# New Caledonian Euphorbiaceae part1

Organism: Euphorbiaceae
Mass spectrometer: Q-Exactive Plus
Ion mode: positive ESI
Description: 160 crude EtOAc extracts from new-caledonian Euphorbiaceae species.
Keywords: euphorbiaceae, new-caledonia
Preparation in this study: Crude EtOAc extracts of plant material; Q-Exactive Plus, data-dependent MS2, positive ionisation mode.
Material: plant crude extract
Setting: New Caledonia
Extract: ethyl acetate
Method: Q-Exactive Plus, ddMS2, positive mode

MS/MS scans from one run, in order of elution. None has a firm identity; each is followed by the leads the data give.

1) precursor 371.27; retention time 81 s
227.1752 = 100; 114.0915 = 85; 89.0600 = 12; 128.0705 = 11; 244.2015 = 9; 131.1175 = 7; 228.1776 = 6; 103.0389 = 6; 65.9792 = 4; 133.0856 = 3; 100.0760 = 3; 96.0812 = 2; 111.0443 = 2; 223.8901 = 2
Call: By mass alone: 114.0915 C6H12NO+, 103.0389 C4H7O3+, 89.0600 C4H9O2+. Formula: undetermined. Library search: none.

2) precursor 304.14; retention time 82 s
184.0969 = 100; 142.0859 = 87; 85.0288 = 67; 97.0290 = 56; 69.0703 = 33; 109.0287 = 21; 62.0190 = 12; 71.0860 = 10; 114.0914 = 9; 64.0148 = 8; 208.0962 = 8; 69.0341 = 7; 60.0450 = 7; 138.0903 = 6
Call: By mass alone: 114.0914 C6H12NO+, 109.0287 C6H5O2+, 97.0290 C5H5O2+, 85.0288 C4H5O2+, 71.0860 C5H11+, 69.0703 C5H9+, 69.0341 C4H5O+, 60.0450 C2H6NO+. Formula: undetermined. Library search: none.

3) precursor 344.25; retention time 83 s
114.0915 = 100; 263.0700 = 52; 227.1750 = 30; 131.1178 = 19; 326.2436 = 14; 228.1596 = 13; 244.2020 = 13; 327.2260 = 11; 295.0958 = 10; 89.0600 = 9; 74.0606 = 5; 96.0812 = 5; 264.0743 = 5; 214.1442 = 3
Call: By mass alone: 114.0915 C6H12NO+, 96.0812 C6H10N+, 89.0600 C4H9O2+, 74.0606 C3H8NO+. Formula: undetermined. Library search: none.

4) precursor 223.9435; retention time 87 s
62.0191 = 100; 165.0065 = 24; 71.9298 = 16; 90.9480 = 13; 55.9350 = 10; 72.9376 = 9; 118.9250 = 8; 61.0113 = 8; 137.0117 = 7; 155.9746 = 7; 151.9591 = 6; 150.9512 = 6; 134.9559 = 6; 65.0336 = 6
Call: Likely inorganic or metal-containing ion.

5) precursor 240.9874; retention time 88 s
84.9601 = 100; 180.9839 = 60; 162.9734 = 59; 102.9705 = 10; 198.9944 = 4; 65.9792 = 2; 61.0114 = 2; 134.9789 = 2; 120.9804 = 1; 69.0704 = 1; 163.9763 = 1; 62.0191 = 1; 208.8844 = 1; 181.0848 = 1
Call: Likely inorganic or metal-containing ion. A better scan would help confirm this.

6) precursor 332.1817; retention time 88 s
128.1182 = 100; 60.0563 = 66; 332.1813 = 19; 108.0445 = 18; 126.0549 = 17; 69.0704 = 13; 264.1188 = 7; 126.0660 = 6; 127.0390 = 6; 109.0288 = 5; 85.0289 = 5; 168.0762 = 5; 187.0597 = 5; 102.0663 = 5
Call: By mass alone: 128.1182 C6H14N3+, 126.0660 C5H8N3O+, 109.0288 C6H5O2+, 108.0445 C6H6NO+, 85.0289 C4H5O2+, 69.0704 C5H9+. Formula: undetermined. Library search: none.

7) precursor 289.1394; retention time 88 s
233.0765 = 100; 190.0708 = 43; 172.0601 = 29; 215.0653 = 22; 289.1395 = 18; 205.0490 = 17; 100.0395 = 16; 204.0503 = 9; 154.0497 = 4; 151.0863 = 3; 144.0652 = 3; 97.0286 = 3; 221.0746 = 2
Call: By mass alone: 100.0395 C4H6NO2+. Formula: undetermined. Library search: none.

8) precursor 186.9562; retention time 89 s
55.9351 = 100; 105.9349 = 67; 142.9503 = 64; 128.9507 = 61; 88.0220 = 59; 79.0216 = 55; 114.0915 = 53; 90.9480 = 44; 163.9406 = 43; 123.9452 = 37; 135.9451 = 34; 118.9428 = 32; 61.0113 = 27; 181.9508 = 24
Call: Likely inorganic or metal-containing ion.

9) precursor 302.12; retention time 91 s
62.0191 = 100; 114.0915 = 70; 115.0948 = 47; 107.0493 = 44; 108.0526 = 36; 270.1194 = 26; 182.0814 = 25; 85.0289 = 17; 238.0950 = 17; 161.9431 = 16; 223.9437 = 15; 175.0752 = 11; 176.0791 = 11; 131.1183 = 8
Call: By mass alone: 114.0915 C6H12NO+, 107.0493 C7H7O+, 85.0289 C4H5O2+. Formula: undetermined. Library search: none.

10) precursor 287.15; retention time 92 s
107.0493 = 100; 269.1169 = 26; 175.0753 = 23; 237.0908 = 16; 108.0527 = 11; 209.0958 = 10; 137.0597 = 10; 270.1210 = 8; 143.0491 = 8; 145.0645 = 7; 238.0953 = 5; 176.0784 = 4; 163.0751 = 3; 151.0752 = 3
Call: By mass alone: 107.0493 C7H7O+. Formula: undetermined. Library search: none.

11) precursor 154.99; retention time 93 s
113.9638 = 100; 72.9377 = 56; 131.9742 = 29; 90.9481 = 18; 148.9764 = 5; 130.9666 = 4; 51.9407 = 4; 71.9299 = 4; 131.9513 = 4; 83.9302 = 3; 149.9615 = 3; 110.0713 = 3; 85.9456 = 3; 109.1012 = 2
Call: Likely inorganic or metal-containing ion.

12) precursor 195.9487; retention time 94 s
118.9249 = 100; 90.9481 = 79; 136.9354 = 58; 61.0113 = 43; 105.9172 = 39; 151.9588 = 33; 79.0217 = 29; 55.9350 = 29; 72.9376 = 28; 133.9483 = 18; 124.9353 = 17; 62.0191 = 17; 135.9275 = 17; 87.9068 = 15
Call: Likely inorganic or metal-containing ion.

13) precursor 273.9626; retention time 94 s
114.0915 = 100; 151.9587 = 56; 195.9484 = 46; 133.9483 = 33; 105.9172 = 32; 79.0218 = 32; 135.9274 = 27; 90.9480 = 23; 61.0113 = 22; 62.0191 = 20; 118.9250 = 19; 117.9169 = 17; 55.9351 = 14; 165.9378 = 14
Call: Likely inorganic or metal-containing ion.

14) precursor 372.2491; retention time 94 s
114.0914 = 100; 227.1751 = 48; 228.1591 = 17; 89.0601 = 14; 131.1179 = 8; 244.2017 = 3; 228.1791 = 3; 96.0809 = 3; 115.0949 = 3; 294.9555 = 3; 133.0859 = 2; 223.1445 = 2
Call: By mass alone: 114.0914 C6H12NO+, 89.0601 C4H9O2+. Formula: undetermined. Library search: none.

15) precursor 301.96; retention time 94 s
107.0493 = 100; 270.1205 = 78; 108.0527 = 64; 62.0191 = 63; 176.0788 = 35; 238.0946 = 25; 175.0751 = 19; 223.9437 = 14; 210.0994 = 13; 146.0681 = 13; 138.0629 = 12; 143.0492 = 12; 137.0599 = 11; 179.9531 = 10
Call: Likely inorganic or metal-containing ion. A better scan would help confirm this.

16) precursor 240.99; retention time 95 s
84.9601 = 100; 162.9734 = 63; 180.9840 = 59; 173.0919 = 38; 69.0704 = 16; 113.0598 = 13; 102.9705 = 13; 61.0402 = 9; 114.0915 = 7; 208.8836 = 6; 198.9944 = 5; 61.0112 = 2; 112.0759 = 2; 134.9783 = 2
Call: Likely inorganic or metal-containing ion.

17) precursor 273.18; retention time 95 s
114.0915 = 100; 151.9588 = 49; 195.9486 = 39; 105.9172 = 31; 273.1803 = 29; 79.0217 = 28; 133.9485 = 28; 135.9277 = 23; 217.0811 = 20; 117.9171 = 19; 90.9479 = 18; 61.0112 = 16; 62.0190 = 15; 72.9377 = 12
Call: By mass alone: 114.0915 C6H12NO+. Formula: undetermined. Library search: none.

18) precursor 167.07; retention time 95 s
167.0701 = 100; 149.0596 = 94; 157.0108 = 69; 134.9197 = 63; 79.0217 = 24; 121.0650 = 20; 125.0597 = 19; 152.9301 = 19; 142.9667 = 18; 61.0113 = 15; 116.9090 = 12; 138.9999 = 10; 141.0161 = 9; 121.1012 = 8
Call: By mass alone: 121.0650 C8H9O+. Formula: undetermined. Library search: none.

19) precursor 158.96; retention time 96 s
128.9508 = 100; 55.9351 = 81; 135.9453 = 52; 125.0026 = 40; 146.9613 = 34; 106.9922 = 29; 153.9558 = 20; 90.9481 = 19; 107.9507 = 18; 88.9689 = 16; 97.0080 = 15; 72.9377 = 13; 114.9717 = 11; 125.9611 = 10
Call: Likely inorganic or metal-containing ion.

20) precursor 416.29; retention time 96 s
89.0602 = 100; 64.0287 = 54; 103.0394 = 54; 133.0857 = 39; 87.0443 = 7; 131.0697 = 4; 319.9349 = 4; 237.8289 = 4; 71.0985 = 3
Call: By mass alone: 103.0394 C4H7O3+, 89.0602 C4H9O2+, 87.0443 C4H7O2+. Commonly read as 89.0602 (polyethylene glycol unit), though other structures fit. Formula: undetermined. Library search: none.

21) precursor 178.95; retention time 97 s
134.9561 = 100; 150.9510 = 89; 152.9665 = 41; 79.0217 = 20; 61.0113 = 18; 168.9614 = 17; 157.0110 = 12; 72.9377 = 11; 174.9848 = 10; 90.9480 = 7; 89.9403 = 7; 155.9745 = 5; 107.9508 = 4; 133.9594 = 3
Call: Likely inorganic or metal-containing ion.

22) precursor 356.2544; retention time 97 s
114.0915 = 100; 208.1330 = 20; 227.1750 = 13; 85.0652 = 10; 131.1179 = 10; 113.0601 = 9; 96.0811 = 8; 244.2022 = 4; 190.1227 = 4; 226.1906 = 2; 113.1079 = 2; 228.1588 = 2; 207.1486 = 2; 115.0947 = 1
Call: By mass alone: 114.0915 C6H12NO+, 113.0601 C6H9O2+, 96.0811 C6H10N+, 85.0652 C5H9O+. Formula: undetermined. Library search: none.

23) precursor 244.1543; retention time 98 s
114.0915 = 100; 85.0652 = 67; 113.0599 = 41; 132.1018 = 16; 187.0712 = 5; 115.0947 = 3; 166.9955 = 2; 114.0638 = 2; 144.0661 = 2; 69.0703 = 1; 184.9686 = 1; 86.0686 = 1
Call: By mass alone: 114.0915 C6H12NO+, 113.0599 C6H9O2+, 85.0652 C5H9O+. Formula: undetermined. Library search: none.

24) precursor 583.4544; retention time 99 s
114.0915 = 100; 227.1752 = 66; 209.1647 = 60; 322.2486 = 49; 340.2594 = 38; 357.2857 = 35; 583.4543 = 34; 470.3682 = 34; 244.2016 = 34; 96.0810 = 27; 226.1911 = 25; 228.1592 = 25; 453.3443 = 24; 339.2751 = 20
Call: By mass alone: 114.0915 C6H12NO+, 96.0810 C6H10N+. Formula: undetermined. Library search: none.

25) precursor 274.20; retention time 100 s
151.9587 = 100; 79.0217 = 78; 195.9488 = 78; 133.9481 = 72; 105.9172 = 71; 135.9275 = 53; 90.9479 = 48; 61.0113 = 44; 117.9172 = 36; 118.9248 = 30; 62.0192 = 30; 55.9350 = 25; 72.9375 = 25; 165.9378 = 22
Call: Likely inorganic or metal-containing ion.

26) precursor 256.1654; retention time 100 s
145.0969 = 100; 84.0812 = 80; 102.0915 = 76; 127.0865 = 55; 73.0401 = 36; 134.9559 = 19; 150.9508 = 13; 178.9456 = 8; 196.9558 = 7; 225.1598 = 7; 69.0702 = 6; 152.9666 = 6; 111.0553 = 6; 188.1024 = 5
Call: By mass alone: 145.0969 C6H13N2O2+, 111.0553 C5H7N2O+, 102.0915 C5H12NO+, 84.0812 C5H10N+, 73.0401 C2H5N2O+, 69.0702 C5H9+. Commonly read as 84.0812 (lysine or pipecolate immonium), though other structures fit. Formula: undetermined. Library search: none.

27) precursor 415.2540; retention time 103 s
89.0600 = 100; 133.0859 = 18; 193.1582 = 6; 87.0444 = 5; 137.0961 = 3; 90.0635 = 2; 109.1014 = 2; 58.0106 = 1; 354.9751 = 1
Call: By mass alone: 89.0600 C4H9O2+. Commonly read as 89.0600 (polyethylene glycol unit), though other structures fit. Formula: undetermined. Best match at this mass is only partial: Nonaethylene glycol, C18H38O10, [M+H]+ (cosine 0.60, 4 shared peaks).

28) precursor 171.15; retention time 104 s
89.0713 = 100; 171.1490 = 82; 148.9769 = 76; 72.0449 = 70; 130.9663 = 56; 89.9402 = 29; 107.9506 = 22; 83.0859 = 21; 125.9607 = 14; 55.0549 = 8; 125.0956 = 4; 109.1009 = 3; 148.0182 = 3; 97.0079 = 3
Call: By mass alone: 89.0713 C3H9N2O+, 83.0859 C6H11+, 72.0449 C3H6NO+, 55.0549 C4H7+. Formula: undetermined. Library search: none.

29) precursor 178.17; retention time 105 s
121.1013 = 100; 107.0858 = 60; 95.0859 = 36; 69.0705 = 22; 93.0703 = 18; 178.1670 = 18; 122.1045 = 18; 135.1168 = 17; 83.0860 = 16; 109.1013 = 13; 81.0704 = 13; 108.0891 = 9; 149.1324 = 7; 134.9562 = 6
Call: By mass alone: 149.1324 C11H17+, 109.1013 C8H13+, 107.0858 C8H11+. Formula: undetermined. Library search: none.
